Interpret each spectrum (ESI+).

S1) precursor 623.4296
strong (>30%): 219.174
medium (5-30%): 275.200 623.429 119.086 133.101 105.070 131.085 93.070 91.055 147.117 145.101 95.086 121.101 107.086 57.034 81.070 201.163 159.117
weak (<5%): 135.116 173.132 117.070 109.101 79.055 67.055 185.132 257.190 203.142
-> Ranked ion formulas (unconfirmed): C39H59O6+ (score 0.62, explains 100%). If right, neutral C39H58O6, [M+H]+. If C39H59O6+: main product ions: 275.200 C18H27O2+, 219.174 C15H23O+, 201.163 C15H21+, 159.117 C12H15+, 147.117 C11H15+, 145.101 C11H13+, 135.116 C10H15+, 133.101 C10H13+, 131.085 C10H11+, 121.101 C9H13+, 119.086 C9H11+, 107.086 C8H11+, 105.070 C8H9+, 95.086 C7H11+, 93.070 C7H9+, 91.055 C7H7+, 81.070 C6H9+, 57.034 C3H5O+. Elutes at 488 s.

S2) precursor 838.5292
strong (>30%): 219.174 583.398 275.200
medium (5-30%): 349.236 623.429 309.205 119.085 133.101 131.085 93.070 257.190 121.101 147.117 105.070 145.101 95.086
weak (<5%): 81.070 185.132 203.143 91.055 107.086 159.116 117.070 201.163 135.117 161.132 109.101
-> Small ions: 147.117 C11H15+, 145.101 C11H13+, 133.101 C10H13+, 131.085 C10H11+, 121.101 C9H13+, 119.085 C9H11+, 105.070 C8H9+, 95.086 C7H11+, 93.070 C7H9+. Elutes at 490 s.

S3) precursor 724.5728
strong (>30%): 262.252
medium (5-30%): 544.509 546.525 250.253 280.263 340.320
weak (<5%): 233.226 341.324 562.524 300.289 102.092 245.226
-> Probably HexCer 36:3;O2, C42H77NO8, as [M+H]+. (p = 0.70). Elutes at 437 s.
Peak formulas, by exact mass: 233.226: C17H29+; 250.253: C17H32N+; 262.252: C18H32N+; 280.263: C18H34NO+; 300.289: C18H38NO2+; 340.320: C21H42NO2+; 544.509: C36H66NO2+; 546.525: C36H68NO2+

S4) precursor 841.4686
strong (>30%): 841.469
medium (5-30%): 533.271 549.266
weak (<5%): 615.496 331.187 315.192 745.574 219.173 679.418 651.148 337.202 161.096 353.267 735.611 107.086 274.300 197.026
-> Ion formula probably C45H70NaO13+. (p = 0.66). Elutes at 501 s.
Peak formulas, by exact mass: 219.173: C15H23O+; 315.192: C18H28NaO3+; 331.187: C18H28NaO4+; 549.266: C27H42NaO10+; 679.418: C39H60NaO8+; 841.469: precursor

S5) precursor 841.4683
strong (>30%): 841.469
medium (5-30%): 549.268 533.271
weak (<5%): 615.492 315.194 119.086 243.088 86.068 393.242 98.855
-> Ion formula probably C45H70NaO13+. (p = 0.66). Elutes at 474 s.
Peak formulas, by exact mass: 119.086: C9H11+; 393.242: C26H33O3+; 533.271: C27H42NaO9+; 841.469: precursor

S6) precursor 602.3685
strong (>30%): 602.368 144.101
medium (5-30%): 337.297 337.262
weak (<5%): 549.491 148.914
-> Ranked ion formulas (unconfirmed): C34H52NO8+ (score 0.43, explains 75%). Elutes at 388 s.

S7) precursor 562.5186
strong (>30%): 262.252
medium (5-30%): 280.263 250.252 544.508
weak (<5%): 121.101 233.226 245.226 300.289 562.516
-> Tentatively the lipid Cer 36:3;O2 (C36H67NO3, [M+H]+). (p = 0.62). Elutes at 461 s.
Peak formulas, by exact mass: 121.101: C9H13+; 233.226: C17H29+; 250.252: C17H32N+; 262.252: C18H32N+; 280.263: C18H34NO+; 544.508: C36H66NO2+ loss of H2O; 562.516: precursor

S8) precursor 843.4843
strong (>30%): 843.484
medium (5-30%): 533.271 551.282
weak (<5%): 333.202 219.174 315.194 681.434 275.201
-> Ion formula probably C45H72NaO13+. (p = 0.53). Elutes at 489 s.
Peak formulas, by exact mass: 219.174: C15H23O+; 333.202: C18H30NaO4+; 843.484: precursor

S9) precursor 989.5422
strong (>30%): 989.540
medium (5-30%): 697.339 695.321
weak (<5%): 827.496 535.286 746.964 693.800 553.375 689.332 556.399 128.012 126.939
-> Ion formula probably C51H82NaO17+. (p = 0.73). Elutes at 484 s.
Peak formulas, by exact mass: 553.375: C31H53O8+; 689.332: C31H54NaO15+; 695.321: C33H52NaO14+; 989.540: precursor

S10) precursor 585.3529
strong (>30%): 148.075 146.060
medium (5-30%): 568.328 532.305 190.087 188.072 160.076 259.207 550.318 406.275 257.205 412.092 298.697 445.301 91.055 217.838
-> Mass differences fit NH3 to 568.328. Small ions: 91.055 C7H7+. Elutes at 439 s.

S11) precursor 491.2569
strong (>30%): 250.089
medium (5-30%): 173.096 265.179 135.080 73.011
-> Ranked ion formulas (unconfirmed): C26H39N2O5S+ (score 0.71, explains 100%). If right, neutral C26H35NO5S, [M+NH4]+. If C26H39N2O5S+: peaks explained: 265.179 C16H25O3+, 250.089 C13H16NO2S+, 173.096 C12H13O+, 135.080 C9H11O+, 73.011 C3H5S+. Elutes at 474 s.

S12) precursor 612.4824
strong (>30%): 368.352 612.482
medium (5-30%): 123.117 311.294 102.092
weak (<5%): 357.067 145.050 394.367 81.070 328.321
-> Ion formula probably C35H66NO7+. (p = 0.62). Elutes at 466 s.
Ranked candidates for C35H65NO7 [M+H]+: CCCCCCCCCCCCCCCCCC(=O)OCCN1C(C)(C)CC(OC(=O)CCC(=O)OCCO)CC1(C)C (in silico) (0.20); something else (0.80)
Peak formulas, by exact mass: 102.092: C5H12NO+; 123.117: C9H15+; 145.050: C6H9O4+; 311.294: C20H39O2+; 368.352: C23H46NO2+; 394.367: C25H48NO2+; 612.482: precursor

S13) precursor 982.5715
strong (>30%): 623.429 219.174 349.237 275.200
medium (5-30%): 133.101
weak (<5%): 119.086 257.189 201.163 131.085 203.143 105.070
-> Ion C51H84NO17+, likely [M+NH4]+ of C51H80O17; structure open. (p = 0.81). Elutes at 488 s.
Ranked candidates for C51H80O17 [M+NH4]+: arabidopside D, CCC=CCC1C(=O)C=CC1CCCCCCCC(=O)OCC(COC1OC(COC2OC(CO)C(O)C(O)C2O)C(O)C(O)C1O)OC(=O)CCCCCCCC1C=CC(=O)C1CC=CCC (0.43); something else (0.57)
Peak formulas, by exact mass: 119.086: C9H11+; 133.101: C10H13+; 219.174: C15H23O+; 257.189: C18H25O+; 275.200: C18H27O2+; 349.237: C21H33O4+; 623.429: C39H59O6+

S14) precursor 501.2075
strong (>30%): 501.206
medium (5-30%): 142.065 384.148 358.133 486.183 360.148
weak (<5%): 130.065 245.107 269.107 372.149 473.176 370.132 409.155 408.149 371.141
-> Ranked ion formulas (unconfirmed): C22H33N2O11+ (score 0.54, explains 93%). If C22H33N2O11+: fragment formulas: 473.176 C20H29N2O11+, 384.148 C14H26NO11+, 372.149 C13H26NO11+, 360.148 C12H26NO11+, 358.133 C12H24NO11+, 269.107 C19H13N2+, 245.107 C17H13N2+, 142.065 C10H8N+, 130.065 C9H8N+. Elutes at 427 s.

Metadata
Species: Capparis spinosa
Acquired on: Orbitrap Fusion
Study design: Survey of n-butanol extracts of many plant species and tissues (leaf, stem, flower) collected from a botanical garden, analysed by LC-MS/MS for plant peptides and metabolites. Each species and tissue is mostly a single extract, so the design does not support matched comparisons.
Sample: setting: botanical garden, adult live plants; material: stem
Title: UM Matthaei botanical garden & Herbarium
